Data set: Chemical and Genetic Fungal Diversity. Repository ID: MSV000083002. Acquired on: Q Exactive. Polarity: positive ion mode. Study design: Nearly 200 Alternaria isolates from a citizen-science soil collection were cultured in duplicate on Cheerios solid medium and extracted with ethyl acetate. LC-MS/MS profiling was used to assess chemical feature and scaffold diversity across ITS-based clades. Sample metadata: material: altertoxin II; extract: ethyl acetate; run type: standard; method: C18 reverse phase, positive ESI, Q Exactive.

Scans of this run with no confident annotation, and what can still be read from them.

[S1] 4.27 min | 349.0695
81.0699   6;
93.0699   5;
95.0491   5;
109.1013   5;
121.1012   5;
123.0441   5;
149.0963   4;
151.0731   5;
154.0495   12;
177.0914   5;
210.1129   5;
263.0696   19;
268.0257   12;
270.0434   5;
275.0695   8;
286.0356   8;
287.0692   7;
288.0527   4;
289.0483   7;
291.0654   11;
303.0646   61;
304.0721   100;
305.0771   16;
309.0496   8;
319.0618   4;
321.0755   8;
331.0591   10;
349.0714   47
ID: Ion C20H13O6+, likely [M+H]+ of C20H12O6; structure open.
Peaks: 263.0696 C17H11O3+ (C3H2O3 lost); 275.0695 C18H11O3+ (C2H2O3 lost); 287.0692 C19H11O3+ (CH2O3 lost); 291.0654 C18H11O4+ (C2H2O2 lost); 303.0646 C19H11O4+ (CH2O2 lost); 304.0721 C19H12O4+•; 321.0755 C19H13O5+ (CO lost); 331.0591 C20H11O5+ (H2O lost); 349.0714 C20H13O6+ precursor

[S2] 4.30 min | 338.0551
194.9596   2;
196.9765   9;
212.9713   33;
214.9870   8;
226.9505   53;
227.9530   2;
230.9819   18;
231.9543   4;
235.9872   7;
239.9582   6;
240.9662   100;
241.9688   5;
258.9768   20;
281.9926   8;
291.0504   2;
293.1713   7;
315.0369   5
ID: Reads as inorganic or metal-containing ion.

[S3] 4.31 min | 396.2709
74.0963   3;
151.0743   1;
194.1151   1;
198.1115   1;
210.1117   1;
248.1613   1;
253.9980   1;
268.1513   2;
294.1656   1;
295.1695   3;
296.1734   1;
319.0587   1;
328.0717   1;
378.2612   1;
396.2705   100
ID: Best ion formula, uncertain: C20H39NNaO5+.
Peaks: 74.0963 C4H12N+; 151.0743 C9H11O2+; 194.1151 C9H17NNaO2+; 198.1115 C10H16NO3+ (C10H23NaO2 lost); 210.1117 C11H16NO3+ (C9H23NaO2 lost); 248.1613 C13H23NNaO2+ (C7H16O3 lost); 268.1513 C12H23NNaO4+ (C8H16O lost); 378.2612 C20H37NNaO4+ (H2O lost); 396.2705 C20H39NNaO5+ precursor

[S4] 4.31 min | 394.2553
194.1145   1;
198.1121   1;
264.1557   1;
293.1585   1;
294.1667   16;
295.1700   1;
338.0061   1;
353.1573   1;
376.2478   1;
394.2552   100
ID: Ion C20H37NNaO5+, likely [M+Na]+ of C20H37NO5; structure open.
Peaks: 198.1121 C10H16NO3+ (C10H21NaO2 lost); 264.1557 C13H23NNaO3+ (C7H14O2 lost); 294.1667 C14H25NNaO4+ (C6H12O lost); 394.2552 C20H37NNaO5+ precursor

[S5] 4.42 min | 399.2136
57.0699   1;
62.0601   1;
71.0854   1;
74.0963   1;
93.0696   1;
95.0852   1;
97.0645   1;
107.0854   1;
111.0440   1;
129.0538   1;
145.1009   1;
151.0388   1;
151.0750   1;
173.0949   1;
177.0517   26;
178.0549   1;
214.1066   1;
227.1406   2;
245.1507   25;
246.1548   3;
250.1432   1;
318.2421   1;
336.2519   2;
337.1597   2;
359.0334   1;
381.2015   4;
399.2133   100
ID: Ion C22H32NaO5+, likely [M+Na]+ of C22H32O5; structure open.
Peaks: 93.0696 C7H9+; 95.0852 C7H11+; 177.0517 C8H10NaO3+; 227.1406 C14H20NaO+ (C8H12O4 lost); 245.1507 C14H22NaO2+ (C8H10O3 lost); 381.2015 C22H30NaO4+ (H2O lost); 399.2133 C22H32NaO5+ precursor

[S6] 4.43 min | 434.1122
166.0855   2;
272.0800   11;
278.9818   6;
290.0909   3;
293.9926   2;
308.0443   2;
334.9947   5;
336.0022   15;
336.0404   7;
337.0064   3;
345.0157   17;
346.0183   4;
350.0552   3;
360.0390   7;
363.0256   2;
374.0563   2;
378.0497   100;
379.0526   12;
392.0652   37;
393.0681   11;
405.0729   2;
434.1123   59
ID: Losses from the precursor: C3H6 to 392.0652, C4H8 to 378.0497.

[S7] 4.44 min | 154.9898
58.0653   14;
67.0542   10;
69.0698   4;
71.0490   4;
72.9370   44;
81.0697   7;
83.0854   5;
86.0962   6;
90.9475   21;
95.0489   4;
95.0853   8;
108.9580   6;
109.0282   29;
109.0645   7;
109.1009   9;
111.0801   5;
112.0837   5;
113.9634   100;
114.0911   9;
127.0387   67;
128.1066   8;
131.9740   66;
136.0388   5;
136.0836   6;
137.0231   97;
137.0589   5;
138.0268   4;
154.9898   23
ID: Reads as iron adduct ion (FeC4H7N2O+).

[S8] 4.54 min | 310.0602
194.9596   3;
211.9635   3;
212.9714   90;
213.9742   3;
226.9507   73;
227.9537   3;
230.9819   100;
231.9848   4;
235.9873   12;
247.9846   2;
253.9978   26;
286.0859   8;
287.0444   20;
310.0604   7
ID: Reads as inorganic or metal-containing ion.

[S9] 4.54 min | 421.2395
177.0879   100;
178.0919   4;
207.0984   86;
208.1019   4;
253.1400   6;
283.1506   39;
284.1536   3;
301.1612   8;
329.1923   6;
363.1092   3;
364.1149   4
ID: [M+H]+ of C16H32N6O7, probably COCOCN(COC)c1nc(N(COC)COC)nc(N(COC)COC)n1.
Peaks: 177.0879 C7H9N6+; 207.0984 C8H11N6O+; 301.1612 C11H21N6O4+ (C5H12O3 lost); 329.1923 C13H25N6O4+ (C3H8O3 lost)
Ranked candidates for C16H32N6O7 [M+H]+: COCOCN(COC)c1nc(N(COC)COC)nc(N(COC)COC)n1, p=0.76; other, p=0.24

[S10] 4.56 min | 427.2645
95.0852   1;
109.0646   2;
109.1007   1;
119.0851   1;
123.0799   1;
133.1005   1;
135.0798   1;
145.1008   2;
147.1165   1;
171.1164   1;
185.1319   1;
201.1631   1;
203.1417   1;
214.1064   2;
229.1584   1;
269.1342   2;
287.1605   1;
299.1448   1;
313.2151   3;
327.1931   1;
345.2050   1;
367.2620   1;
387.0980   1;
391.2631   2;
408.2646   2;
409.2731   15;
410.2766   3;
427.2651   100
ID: Best ion formula, uncertain: C21H40NaO7+. This ion alone may not settle the call.

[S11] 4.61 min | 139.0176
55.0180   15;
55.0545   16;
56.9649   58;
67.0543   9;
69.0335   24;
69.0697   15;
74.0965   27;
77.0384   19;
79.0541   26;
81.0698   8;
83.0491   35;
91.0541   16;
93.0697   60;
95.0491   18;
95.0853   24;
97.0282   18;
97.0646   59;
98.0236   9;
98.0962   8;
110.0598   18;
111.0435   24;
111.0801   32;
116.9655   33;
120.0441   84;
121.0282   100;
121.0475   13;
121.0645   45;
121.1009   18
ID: Reads as calcium adduct ion (CaC4H7N2O+). A better scan would help confirm this.

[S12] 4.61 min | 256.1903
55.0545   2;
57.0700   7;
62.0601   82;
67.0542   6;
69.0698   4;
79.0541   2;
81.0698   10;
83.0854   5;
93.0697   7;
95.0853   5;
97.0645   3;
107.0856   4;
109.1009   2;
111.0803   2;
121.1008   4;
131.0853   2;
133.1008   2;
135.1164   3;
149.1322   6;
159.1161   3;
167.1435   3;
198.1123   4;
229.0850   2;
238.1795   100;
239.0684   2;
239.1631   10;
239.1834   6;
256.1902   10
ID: A weak lead: NAE 12:2;O, C14H25NO3, [M+H]+.
Peaks: 57.0700 C4H9+ (C10H17NO3 lost); 62.0601 C2H8NO+ (C12H18O2 lost); 67.0542 C5H7+ (C9H19NO3 lost); 69.0698 C5H9+ (C9H17NO3 lost); 81.0698 C6H9+ (C8H17NO3 lost); 83.0854 C6H11+ (C8H15NO3 lost); 93.0697 C7H9+ (C7H17NO3 lost); 95.0853 C7H11+ (C7H15NO3 lost); 107.0856 C8H11+ (C6H15NO3 lost); 149.1322 C11H17+ (C3H9NO3 lost); 238.1795 C14H24NO2+ (H2O lost); 239.1631 C14H23O3+ (NH3 lost); 256.1902 C14H26NO3+ precursor

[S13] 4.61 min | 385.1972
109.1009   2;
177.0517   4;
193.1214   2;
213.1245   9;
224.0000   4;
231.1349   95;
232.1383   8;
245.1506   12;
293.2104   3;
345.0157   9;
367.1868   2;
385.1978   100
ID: Ion C21H30NaO5+, likely [M+Na]+ of C21H30O5; structure open.
Peaks: 177.0517 C8H10NaO3+; 213.1245 C13H18NaO+ (C8H12O4 lost); 231.1349 C13H20NaO2+ (C8H10O3 lost); 245.1506 C14H22NaO2+ (C7H8O3 lost); 385.1978 C21H30NaO5+ precursor

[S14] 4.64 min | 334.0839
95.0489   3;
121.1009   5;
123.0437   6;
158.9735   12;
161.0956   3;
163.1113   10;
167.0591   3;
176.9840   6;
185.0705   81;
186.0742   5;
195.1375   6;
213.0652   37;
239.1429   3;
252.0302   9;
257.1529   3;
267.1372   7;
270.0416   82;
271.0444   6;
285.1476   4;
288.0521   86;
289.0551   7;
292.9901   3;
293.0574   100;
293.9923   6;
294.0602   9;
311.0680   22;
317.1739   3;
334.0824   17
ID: Reads as metal adduct ion.

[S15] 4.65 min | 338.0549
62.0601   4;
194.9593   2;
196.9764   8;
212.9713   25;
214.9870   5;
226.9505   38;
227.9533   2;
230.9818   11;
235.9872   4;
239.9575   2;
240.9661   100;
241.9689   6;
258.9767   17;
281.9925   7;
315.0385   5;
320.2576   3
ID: Reads as inorganic or metal-containing ion.

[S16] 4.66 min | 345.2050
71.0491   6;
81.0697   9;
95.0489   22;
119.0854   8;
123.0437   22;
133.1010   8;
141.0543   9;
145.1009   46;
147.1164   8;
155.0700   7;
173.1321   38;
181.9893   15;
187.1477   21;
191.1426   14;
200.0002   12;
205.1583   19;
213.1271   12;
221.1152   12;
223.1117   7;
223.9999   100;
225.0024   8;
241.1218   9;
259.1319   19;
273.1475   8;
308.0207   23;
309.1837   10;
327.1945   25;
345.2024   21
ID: Ion C21H29O4+, likely [M+H]+ of C21H28O4; structure open.
Peaks: 71.0491 C4H7O+; 81.0697 C6H9+; 95.0489 C6H7O+; 119.0854 C9H11+; 123.0437 C7H7O2+; 133.1010 C10H13+; 141.0543 C7H9O3+; 145.1009 C11H13+; 147.1164 C11H15+ (C10H14O4 lost); 155.0700 C8H11O3+ (C13H18O lost); 173.1321 C13H17+ (C8H12O4 lost); 187.1477 C14H19+ (C7H10O4 lost); 191.1426 C13H19O+ (C8H10O3 lost); 205.1583 C14H21O+ (C7H8O3 lost); 213.1271 C15H17O+ (C6H12O3 lost); 241.1218 C16H17O2+ (C5H12O2 lost); 259.1319 C16H19O3+ (C5H10O lost); 273.1475 C17H21O3+ (C4H8O lost); 309.1837 C21H25O2+ (2 H2O lost); 327.1945 C21H27O3+ (H2O lost); 345.2024 C21H29O4+ precursor

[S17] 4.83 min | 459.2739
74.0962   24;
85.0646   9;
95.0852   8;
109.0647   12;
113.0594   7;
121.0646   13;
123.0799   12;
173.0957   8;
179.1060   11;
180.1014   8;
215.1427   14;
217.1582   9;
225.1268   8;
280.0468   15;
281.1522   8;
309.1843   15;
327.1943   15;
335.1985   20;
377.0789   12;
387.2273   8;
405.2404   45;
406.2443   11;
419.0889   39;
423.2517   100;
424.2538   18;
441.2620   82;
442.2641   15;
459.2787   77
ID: Losses from the precursor: 2 H2O to 423.2517. Fragments with one fitting formula: 123.0799 C8H11O+, 121.0646 C8H9O+, 113.0594 C6H9O2+, 109.0647 C7H9O+, 95.0852 C7H11+, 85.0646 C5H9O+, 74.0962 C4H12N+.

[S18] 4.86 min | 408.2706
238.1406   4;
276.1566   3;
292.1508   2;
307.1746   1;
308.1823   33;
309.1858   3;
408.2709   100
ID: Ranked ion formulas (unconfirmed): C21H39NNaO5+ (score 0.10, explains 88%).

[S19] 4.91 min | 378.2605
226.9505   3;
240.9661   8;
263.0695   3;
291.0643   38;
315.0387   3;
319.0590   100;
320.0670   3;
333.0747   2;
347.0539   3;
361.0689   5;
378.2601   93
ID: Best ion formula, uncertain: C20H37NNaO4+. This ion alone may not settle the call. Much of the strong signal is not assigned to this ion.
